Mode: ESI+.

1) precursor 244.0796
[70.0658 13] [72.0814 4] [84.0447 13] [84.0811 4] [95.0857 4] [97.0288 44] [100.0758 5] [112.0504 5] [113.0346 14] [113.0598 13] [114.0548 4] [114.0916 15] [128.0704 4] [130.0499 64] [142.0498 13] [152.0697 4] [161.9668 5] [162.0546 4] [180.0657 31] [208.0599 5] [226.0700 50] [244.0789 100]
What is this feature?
Mass differences fit H2O to 226.0700. Low-mass fragments fit 142.0498 C6H8NO3+, 130.0499 C5H8NO3+, 128.0704 C6H10NO2+, 114.0916 C6H12NO+, 114.0548 C5H8NO2+, 113.0598 C6H9O2+, 113.0346 C4H5N2O2+, 112.0504 C4H6N3O+, 100.0758 C5H10NO+, 84.0811 C5H10N+, 84.0447 C4H6NO+. RT = 2.1 min

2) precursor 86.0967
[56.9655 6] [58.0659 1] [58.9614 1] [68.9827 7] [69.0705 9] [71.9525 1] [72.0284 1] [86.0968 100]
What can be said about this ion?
Ion formula C5H12N+; adduct and structure open. RT = 1.3 min

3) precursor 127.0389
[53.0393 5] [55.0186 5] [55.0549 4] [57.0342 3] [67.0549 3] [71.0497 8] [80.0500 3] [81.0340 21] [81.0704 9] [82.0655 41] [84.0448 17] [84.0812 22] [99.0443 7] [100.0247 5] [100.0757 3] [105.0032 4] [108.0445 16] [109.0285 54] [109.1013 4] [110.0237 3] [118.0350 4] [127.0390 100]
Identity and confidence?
Mass differences fit H2O to 109.0285, CO to 99.0443, CH2O2 to 81.0340. Low-mass fragments fit 109.0285 C6H5O2+, 99.0443 C5H7O2+, 81.0340 C5H5O+. RT = 1.9 min

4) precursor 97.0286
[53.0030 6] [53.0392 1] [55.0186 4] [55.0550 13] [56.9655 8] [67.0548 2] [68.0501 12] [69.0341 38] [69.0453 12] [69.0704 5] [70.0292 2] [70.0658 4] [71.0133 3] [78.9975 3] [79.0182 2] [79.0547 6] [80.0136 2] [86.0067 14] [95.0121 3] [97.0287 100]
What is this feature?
Mass differences fit CO to 69.0341, C2H2O to 55.0186. RT = 2.1 min

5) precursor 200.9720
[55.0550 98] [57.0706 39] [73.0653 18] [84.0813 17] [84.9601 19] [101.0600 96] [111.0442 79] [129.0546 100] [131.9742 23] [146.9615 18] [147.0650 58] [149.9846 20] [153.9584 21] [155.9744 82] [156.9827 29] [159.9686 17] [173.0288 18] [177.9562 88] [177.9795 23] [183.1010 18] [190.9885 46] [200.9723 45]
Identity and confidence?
Mass differences fit CO2 to 156.9827. RT = 1.2 min

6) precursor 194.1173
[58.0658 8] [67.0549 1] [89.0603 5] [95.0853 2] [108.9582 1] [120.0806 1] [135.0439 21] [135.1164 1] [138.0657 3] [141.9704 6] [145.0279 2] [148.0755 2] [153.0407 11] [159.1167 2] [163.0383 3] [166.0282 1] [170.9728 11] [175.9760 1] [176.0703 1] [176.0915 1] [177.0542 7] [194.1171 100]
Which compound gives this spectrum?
Likely formula C11H15NO2 ([M+H]+, ion C11H16NO2+). RT = 2.1 min

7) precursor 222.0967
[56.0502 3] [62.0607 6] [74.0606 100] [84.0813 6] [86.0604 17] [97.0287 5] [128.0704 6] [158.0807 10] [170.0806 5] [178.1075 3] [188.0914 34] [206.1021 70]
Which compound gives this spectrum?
Best ion formula, uncertain: C8H16NO6+. Confidence 0.90. RT = 1.4 min.
Peaks:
62.0607 C2H8NO+
74.0606 C3H8NO+
84.0813 C5H10N+
86.0604 C4H8NO+
97.0287 C5H5O2+
128.0704 C6H10NO2+
158.0807 C7H12NO3+

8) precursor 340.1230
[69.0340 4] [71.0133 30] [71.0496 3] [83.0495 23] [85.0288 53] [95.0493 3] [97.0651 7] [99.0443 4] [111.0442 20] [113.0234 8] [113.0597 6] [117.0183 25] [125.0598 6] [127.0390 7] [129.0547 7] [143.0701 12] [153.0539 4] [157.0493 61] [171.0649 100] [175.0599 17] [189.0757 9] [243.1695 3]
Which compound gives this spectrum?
Likely formula C12H18O10 ([M+NH4]+, ion C12H22NO10+). Confidence 0.76. RT = 2.1 min.
Chance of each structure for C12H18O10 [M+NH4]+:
Lepidimoic acid, CC1OC(O)C(OC2OC(C(=O)O)=CC(O)C2O)C(O)C1O 17%
CC(O)C(O)C(O)C(C=O)OC1OC(C(=O)O)=CC(O)C1O 3%
other 80%
Peaks:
71.0133 C3H3O2+
83.0495 C5H7O+
85.0288 C4H5O2+
97.0651 C6H9O+
99.0443 C5H7O2+
111.0442 C6H7O2+
113.0234 C5H5O3+
113.0597 C6H9O2+
117.0183 C4H5O4+
125.0598 C7H9O2+
127.0390 C6H7O3+
129.0547 C6H9O3+
143.0701 C7H11O3+
157.0493 C7H9O4+
171.0649 C8H11O4+
175.0599 C7H11O5+
189.0757 C8H13O5+

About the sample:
Organism or sample type: Mus musculus
Study design: Study of the effect of hyperoside (hyperin) on lipid metabolism in high-fat diet fed mice, using a multi-omics strategy including metabolomics, transcriptomics and gut flora analysis.
Sample: treatment: high-fat diet
Title: The effect of Hyperoside in High-fat Fed mus on Metabolism
